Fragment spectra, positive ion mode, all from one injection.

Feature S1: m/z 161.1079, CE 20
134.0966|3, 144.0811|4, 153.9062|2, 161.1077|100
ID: Likely formula C10H12N2 ([M+H]+, ion C10H13N2+).
Possible structures for C10H12N2 [M+H]+ (probability): Anatabine, C1=CCC(c2cccnc2)NC1: 0.14 | 4,12-diazatricyclo[7.2.1.02,7]dodeca-2(7),3,5-triene, c1cc2c(cn1)C1CCC(C2)N1: 0.04 | Tryptamine, NCCc1c[nH]c2ccccc12: 0.03 | something else: 0.79

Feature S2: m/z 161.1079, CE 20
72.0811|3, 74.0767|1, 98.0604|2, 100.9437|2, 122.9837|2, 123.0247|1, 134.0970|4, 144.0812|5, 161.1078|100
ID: Likely formula C10H12N2 ([M+H]+, ion C10H13N2+). A better scan would help confirm this.
Possible structures for C10H12N2 [M+H]+ (probability): Anatabine, C1=CCC(c2cccnc2)NC1: 0.17 | 3-isocyano-2,4,6-trimethylaniline, [C-]#[N+]c1c(C)cc(C)c(N)c1C: 0.13 | Tryptamine, NCCc1c[nH]c2ccccc12: 0.12 | (4-methyl-2,3-dihydroindol-1-yl)methanimine, Cc1cccc2c1CCN2C=N: 0.06 | 6,12-diazatricyclo[7.2.1.02,7]dodeca-2(7),3,5-triene, c1cnc2c(c1)C1CCC(C2)N1: 0.05 | something else: 0.47

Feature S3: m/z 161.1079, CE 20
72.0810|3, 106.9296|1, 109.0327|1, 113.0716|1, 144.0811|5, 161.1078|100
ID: Likely formula C10H12N2 ([M+H]+, ion C10H13N2+).
Possible structures for C10H12N2 [M+H]+ (probability): Tryptamine, NCCc1c[nH]c2ccccc12: 0.14 | Anatabine, C1=CCC(c2cccnc2)NC1: 0.07 | (2-methyl-3H-indol-5-yl)methanamine, CC1=Nc2ccc(CN)cc2C1: 0.05 | something else: 0.74

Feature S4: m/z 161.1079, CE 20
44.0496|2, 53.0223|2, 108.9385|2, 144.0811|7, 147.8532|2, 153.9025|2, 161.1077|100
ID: Likely formula C10H12N2 ([M+H]+, ion C10H13N2+). A better scan would help confirm this.
Possible structures for C10H12N2 [M+H]+ (probability): Anatabine, C1=CCC(c2cccnc2)NC1: 0.11 | 4,12-diazatricyclo[7.2.1.02,7]dodeca-2(7),3,5-triene, c1cc2c(cn1)C1CCC(C2)N1: 0.03 | Tryptamine, NCCc1c[nH]c2ccccc12: 0.03 | something else: 0.83

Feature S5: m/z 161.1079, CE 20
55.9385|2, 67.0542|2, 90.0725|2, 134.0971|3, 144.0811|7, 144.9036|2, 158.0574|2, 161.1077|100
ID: Likely formula C10H12N2 ([M+H]+, ion C10H13N2+). A better scan would help confirm this.
Possible structures for C10H12N2 [M+H]+ (probability): Anatabine, C1=CCC(c2cccnc2)NC1: 0.15 | Tryptamine, NCCc1c[nH]c2ccccc12: 0.03 | NC1c2cnccc2CC12CC2: 0.03 | 5,7-dimethyl-1H-isoindol-1-amine, Cc1cc(C)c2c(c1)C=NC2N: 0.03 | something else: 0.76

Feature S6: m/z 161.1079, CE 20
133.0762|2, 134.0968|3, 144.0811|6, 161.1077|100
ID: Likely formula C10H12N2 ([M+H]+, ion C10H13N2+).
Possible structures for C10H12N2 [M+H]+ (probability): Anatabine, C1=CCC(c2cccnc2)NC1: 0.18 | Tryptamine, NCCc1c[nH]c2ccccc12: 0.04 | NC1c2cnccc2CC12CC2: 0.03 | 5,7-dimethyl-1H-isoindol-1-amine, Cc1cc(C)c2c(c1)C=NC2N: 0.03 | something else: 0.72

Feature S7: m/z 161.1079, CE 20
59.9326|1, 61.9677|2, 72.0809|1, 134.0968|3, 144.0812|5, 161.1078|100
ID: Likely formula C10H12N2 ([M+H]+, ion C10H13N2+).
Possible structures for C10H12N2 [M+H]+ (probability): Anatabine, C1=CCC(c2cccnc2)NC1: 0.21 | 3-isocyano-2,4,6-trimethylaniline, [C-]#[N+]c1c(C)cc(C)c(N)c1C: 0.16 | Tryptamine, NCCc1c[nH]c2ccccc12: 0.15 | (4-methyl-2,3-dihydroindol-1-yl)methanimine, Cc1cccc2c1CCN2C=N: 0.07 | 6,12-diazatricyclo[7.2.1.02,7]dodeca-2(7),3,5-triene, c1cnc2c(c1)C1CCC(C2)N1: 0.06 | something else: 0.35

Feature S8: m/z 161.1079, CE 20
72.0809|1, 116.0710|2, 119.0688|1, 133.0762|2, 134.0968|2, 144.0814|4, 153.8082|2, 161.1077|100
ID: Likely formula C10H12N2 ([M+H]+, ion C10H13N2+).
Possible structures for C10H12N2 [M+H]+ (probability): Anatabine, C1=CCC(c2cccnc2)NC1: 0.18 | Tryptamine, NCCc1c[nH]c2ccccc12: 0.15 | NC1c2cnccc2CC12CC2: 0.10 | 2,3,3a,4,5,6-hexahydropyrrolo[2,3-e]indole, c1cc2c([nH]1)CCC1CCN=C21: 0.08 | 6,12-diazatricyclo[7.2.1.02,7]dodeca-2(7),3,5-triene, c1cnc2c(c1)C1CCC(C2)N1: 0.04 | something else: 0.45

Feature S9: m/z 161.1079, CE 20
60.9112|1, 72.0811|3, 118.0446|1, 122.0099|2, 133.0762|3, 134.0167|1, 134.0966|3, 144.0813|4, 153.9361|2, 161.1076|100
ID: Likely formula C10H12N2 ([M+H]+, ion C10H13N2+). A better scan would help confirm this.
Possible structures for C10H12N2 [M+H]+ (probability): Anatabine, C1=CCC(c2cccnc2)NC1: 0.15 | Tryptamine, NCCc1c[nH]c2ccccc12: 0.12 | NC1c2cnccc2CC12CC2: 0.08 | 2,3,3a,4,5,6-hexahydropyrrolo[2,3-e]indole, c1cc2c([nH]1)CCC1CCN=C21: 0.06 | 6,12-diazatricyclo[7.2.1.02,7]dodeca-2(7),3,5-triene, c1cnc2c(c1)C1CCC(C2)N1: 0.03 | something else: 0.56

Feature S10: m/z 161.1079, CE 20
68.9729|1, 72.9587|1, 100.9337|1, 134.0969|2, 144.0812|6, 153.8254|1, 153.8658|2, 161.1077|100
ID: Likely formula C10H12N2 ([M+H]+, ion C10H13N2+). A better scan would help confirm this.
Possible structures for C10H12N2 [M+H]+ (probability): Tryptamine, NCCc1c[nH]c2ccccc12: 0.17 | Anatabine, C1=CCC(c2cccnc2)NC1: 0.11 | 6,12-diazatricyclo[7.2.1.02,7]dodeca-2(7),3,5-triene, c1cnc2c(c1)C1CCC(C2)N1: 0.06 | 4,12-diazatricyclo[7.2.1.02,7]dodeca-2(7),3,5-triene, c1cc2c(cn1)C1CCC(C2)N1: 0.05 | 5-methyl-4-phenyl-4,5-dihydro-1H-imidazole, CC1NC=NC1c1ccccc1: 0.04 | something else: 0.57

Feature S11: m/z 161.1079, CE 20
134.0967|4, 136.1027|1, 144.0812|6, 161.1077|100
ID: Likely formula C10H12N2 ([M+H]+, ion C10H13N2+). A better scan would help confirm this.
Possible structures for C10H12N2 [M+H]+ (probability): Anatabine, C1=CCC(c2cccnc2)NC1: 0.11 | 4,12-diazatricyclo[7.2.1.02,7]dodeca-2(7),3,5-triene, c1cc2c(cn1)C1CCC(C2)N1: 0.03 | Tryptamine, NCCc1c[nH]c2ccccc12: 0.03 | something else: 0.83

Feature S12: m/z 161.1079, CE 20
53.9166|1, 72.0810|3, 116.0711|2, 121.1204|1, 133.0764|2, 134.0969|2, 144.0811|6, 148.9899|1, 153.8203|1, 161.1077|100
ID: Likely formula C10H12N2 ([M+H]+, ion C10H13N2+).
Possible structures for C10H12N2 [M+H]+ (probability): Anatabine, C1=CCC(c2cccnc2)NC1: 0.17 | Tryptamine, NCCc1c[nH]c2ccccc12: 0.15 | NC1c2cnccc2CC12CC2: 0.10 | 2,3,3a,4,5,6-hexahydropyrrolo[2,3-e]indole, c1cc2c([nH]1)CCC1CCN=C21: 0.08 | 6,12-diazatricyclo[7.2.1.02,7]dodeca-2(7),3,5-triene, c1cnc2c(c1)C1CCC(C2)N1: 0.04 | something else: 0.46

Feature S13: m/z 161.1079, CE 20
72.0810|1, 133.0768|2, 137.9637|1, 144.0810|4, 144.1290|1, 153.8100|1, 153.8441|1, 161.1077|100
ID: Likely formula C10H12N2 ([M+H]+, ion C10H13N2+). A better scan would help confirm this.
Possible structures for C10H12N2 [M+H]+ (probability): Tryptamine, NCCc1c[nH]c2ccccc12: 0.13 | Anatabine, C1=CCC(c2cccnc2)NC1: 0.05 | (2-methyl-3H-indol-5-yl)methanamine, CC1=Nc2ccc(CN)cc2C1: 0.03 | something else: 0.79

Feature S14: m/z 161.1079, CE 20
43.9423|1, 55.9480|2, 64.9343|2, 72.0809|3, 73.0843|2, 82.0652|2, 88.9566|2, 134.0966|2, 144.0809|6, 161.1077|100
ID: Likely formula C10H12N2 ([M+H]+, ion C10H13N2+). A better scan would help confirm this.
Possible structures for C10H12N2 [M+H]+ (probability): Anatabine, C1=CCC(c2cccnc2)NC1: 0.17 | 3-isocyano-2,4,6-trimethylaniline, [C-]#[N+]c1c(C)cc(C)c(N)c1C: 0.13 | Tryptamine, NCCc1c[nH]c2ccccc12: 0.12 | (4-methyl-2,3-dihydroindol-1-yl)methanimine, Cc1cccc2c1CCN2C=N: 0.06 | 6,12-diazatricyclo[7.2.1.02,7]dodeca-2(7),3,5-triene, c1cnc2c(c1)C1CCC(C2)N1: 0.05 | something else: 0.47

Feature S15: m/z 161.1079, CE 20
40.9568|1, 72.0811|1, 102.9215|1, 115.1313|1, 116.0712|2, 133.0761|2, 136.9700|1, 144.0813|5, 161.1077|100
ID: Likely formula C10H12N2 ([M+H]+, ion C10H13N2+). A better scan would help confirm this.
Possible structures for C10H12N2 [M+H]+ (probability): Anatabine, C1=CCC(c2cccnc2)NC1: 0.15 | Tryptamine, NCCc1c[nH]c2ccccc12: 0.12 | NC1c2cnccc2CC12CC2: 0.08 | 2,3,3a,4,5,6-hexahydropyrrolo[2,3-e]indole, c1cc2c([nH]1)CCC1CCN=C21: 0.06 | 6,12-diazatricyclo[7.2.1.02,7]dodeca-2(7),3,5-triene, c1cnc2c(c1)C1CCC(C2)N1: 0.03 | something else: 0.56

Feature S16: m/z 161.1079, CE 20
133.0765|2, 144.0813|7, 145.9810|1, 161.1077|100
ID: Likely formula C10H12N2 ([M+H]+, ion C10H13N2+). A better scan would help confirm this.
Possible structures for C10H12N2 [M+H]+ (probability): Anatabine, C1=CCC(c2cccnc2)NC1: 0.13 | Tryptamine, NCCc1c[nH]c2ccccc12: 0.03 | something else: 0.84

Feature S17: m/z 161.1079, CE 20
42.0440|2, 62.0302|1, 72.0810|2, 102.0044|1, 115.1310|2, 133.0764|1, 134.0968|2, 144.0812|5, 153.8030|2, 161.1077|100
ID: Likely formula C10H12N2 ([M+H]+, ion C10H13N2+). A better scan would help confirm this.
Possible structures for C10H12N2 [M+H]+ (probability): Anatabine, C1=CCC(c2cccnc2)NC1: 0.15 | Tryptamine, NCCc1c[nH]c2ccccc12: 0.12 | NC1c2cnccc2CC12CC2: 0.08 | 2,3,3a,4,5,6-hexahydropyrrolo[2,3-e]indole, c1cc2c([nH]1)CCC1CCN=C21: 0.06 | 6,12-diazatricyclo[7.2.1.02,7]dodeca-2(7),3,5-triene, c1cnc2c(c1)C1CCC(C2)N1: 0.03 | something else: 0.56

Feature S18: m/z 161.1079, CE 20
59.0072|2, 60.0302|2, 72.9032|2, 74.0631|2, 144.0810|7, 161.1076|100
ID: Ion formula probably C10H13N2+. A better scan would help confirm this.

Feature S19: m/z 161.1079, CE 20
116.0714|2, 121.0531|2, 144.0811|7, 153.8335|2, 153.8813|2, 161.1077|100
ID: Likely formula C10H12N2 ([M+H]+, ion C10H13N2+).
Possible structures for C10H12N2 [M+H]+ (probability): Tryptamine, NCCc1c[nH]c2ccccc12: 0.07 | Anatabine, C1=CCC(c2cccnc2)NC1: 0.05 | (5-methyl-1H-indol-6-yl)methanamine, Cc1cc2cc[nH]c2cc1CN: 0.03 | (2-methyl-3H-indol-5-yl)methanamine, CC1=Nc2ccc(CN)cc2C1: 0.03 | something else: 0.82

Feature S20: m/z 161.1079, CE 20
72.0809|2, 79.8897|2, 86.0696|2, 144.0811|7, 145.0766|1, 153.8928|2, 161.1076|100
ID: Likely formula C10H12N2 ([M+H]+, ion C10H13N2+). A better scan would help confirm this.
Possible structures for C10H12N2 [M+H]+ (probability): Tryptamine, NCCc1c[nH]c2ccccc12: 0.10 | Anatabine, C1=CCC(c2cccnc2)NC1: 0.05 | (2-methyl-3H-indol-5-yl)methanamine, CC1=Nc2ccc(CN)cc2C1: 0.03 | something else: 0.82

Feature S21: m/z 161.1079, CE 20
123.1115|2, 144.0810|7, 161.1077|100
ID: Likely formula C10H12N2 ([M+H]+, ion C10H13N2+). A better scan would help confirm this.

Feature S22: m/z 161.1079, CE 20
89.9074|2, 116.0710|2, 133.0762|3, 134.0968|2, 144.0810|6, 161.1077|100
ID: Likely formula C10H12N2 ([M+H]+, ion C10H13N2+).

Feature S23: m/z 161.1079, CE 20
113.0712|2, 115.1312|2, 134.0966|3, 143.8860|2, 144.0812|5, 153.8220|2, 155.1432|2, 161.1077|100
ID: Likely formula C10H12N2 ([M+H]+, ion C10H13N2+).
Possible structures for C10H12N2 [M+H]+ (probability): Tryptamine, NCCc1c[nH]c2ccccc12: 0.21 | Anatabine, C1=CCC(c2cccnc2)NC1: 0.14 | 6,12-diazatricyclo[7.2.1.02,7]dodeca-2(7),3,5-triene, c1cnc2c(c1)C1CCC(C2)N1: 0.07 | 4,12-diazatricyclo[7.2.1.02,7]dodeca-2(7),3,5-triene, c1cc2c(cn1)C1CCC(C2)N1: 0.07 | 5-methyl-4-phenyl-4,5-dihydro-1H-imidazole, CC1NC=NC1c1ccccc1: 0.05 | something else: 0.46

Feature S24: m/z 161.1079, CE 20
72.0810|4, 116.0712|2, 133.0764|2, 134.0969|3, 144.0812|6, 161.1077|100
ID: Likely formula C10H12N2 ([M+H]+, ion C10H13N2+).
Possible structures for C10H12N2 [M+H]+ (probability): Anatabine, C1=CCC(c2cccnc2)NC1: 0.18 | Tryptamine, NCCc1c[nH]c2ccccc12: 0.15 | NC1c2cnccc2CC12CC2: 0.10 | 2,3,3a,4,5,6-hexahydropyrrolo[2,3-e]indole, c1cc2c([nH]1)CCC1CCN=C21: 0.08 | 6,12-diazatricyclo[7.2.1.02,7]dodeca-2(7),3,5-triene, c1cnc2c(c1)C1CCC(C2)N1: 0.04 | something else: 0.45

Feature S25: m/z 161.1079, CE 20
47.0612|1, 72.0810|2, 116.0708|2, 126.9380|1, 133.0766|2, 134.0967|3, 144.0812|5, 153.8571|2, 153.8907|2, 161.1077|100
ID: Likely formula C10H12N2 ([M+H]+, ion C10H13N2+).
Possible structures for C10H12N2 [M+H]+ (probability): Anatabine, C1=CCC(c2cccnc2)NC1: 0.17 | Tryptamine, NCCc1c[nH]c2ccccc12: 0.15 | NC1c2cnccc2CC12CC2: 0.10 | 2,3,3a,4,5,6-hexahydropyrrolo[2,3-e]indole, c1cc2c([nH]1)CCC1CCN=C21: 0.08 | 6,12-diazatricyclo[7.2.1.02,7]dodeca-2(7),3,5-triene, c1cnc2c(c1)C1CCC(C2)N1: 0.04 | something else: 0.46

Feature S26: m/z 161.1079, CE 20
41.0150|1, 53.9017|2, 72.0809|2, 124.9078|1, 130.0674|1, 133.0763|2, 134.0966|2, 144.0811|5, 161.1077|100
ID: Likely formula C10H12N2 ([M+H]+, ion C10H13N2+).
Possible structures for C10H12N2 [M+H]+ (probability): Anatabine, C1=CCC(c2cccnc2)NC1: 0.17 | Tryptamine, NCCc1c[nH]c2ccccc12: 0.15 | NC1c2cnccc2CC12CC2: 0.10 | 2,3,3a,4,5,6-hexahydropyrrolo[2,3-e]indole, c1cc2c([nH]1)CCC1CCN=C21: 0.08 | 6,12-diazatricyclo[7.2.1.02,7]dodeca-2(7),3,5-triene, c1cnc2c(c1)C1CCC(C2)N1: 0.04 | something else: 0.46

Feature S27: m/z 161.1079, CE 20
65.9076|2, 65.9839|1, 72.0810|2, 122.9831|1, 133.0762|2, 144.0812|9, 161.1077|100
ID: Likely formula C10H12N2 ([M+H]+, ion C10H13N2+).
Possible structures for C10H12N2 [M+H]+ (probability): Tryptamine, NCCc1c[nH]c2ccccc12: 0.16 | Anatabine, C1=CCC(c2cccnc2)NC1: 0.07 | (2-methyl-3H-indol-5-yl)methanamine, CC1=Nc2ccc(CN)cc2C1: 0.03 | something else: 0.74

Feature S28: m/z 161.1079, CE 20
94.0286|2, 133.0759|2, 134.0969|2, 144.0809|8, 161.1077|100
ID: Likely formula C10H12N2 ([M+H]+, ion C10H13N2+).
Possible structures for C10H12N2 [M+H]+ (probability): Anatabine, C1=CCC(c2cccnc2)NC1: 0.18 | Tryptamine, NCCc1c[nH]c2ccccc12: 0.15 | NC1c2cnccc2CC12CC2: 0.07 | 4,12-diazatricyclo[7.2.1.02,7]dodeca-2(7),3,5-triene, c1cc2c(cn1)C1CCC(C2)N1: 0.04 | 6,12-diazatricyclo[7.2.1.02,7]dodeca-2(7),3,5-triene, c1cnc2c(c1)C1CCC(C2)N1: 0.04 | something else: 0.52

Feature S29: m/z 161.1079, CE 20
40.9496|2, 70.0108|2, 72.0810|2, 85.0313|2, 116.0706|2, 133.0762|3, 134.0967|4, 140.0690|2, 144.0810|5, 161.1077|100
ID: Likely formula C10H12N2 ([M+H]+, ion C10H13N2+).
Possible structures for C10H12N2 [M+H]+ (probability): Anatabine, C1=CCC(c2cccnc2)NC1: 0.17 | Tryptamine, NCCc1c[nH]c2ccccc12: 0.15 | NC1c2cnccc2CC12CC2: 0.10 | 2,3,3a,4,5,6-hexahydropyrrolo[2,3-e]indole, c1cc2c([nH]1)CCC1CCN=C21: 0.08 | 6,12-diazatricyclo[7.2.1.02,7]dodeca-2(7),3,5-triene, c1cnc2c(c1)C1CCC(C2)N1: 0.04 | something else: 0.46

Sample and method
Species: Bacteroides uniformis
MS platform: Thermo Orbitrap Exploris 480
Study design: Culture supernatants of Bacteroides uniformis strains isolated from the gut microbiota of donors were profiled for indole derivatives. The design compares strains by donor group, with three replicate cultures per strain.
Medium: tryptic soy broth
Strain: strain A1
Material: culture supernatant
Run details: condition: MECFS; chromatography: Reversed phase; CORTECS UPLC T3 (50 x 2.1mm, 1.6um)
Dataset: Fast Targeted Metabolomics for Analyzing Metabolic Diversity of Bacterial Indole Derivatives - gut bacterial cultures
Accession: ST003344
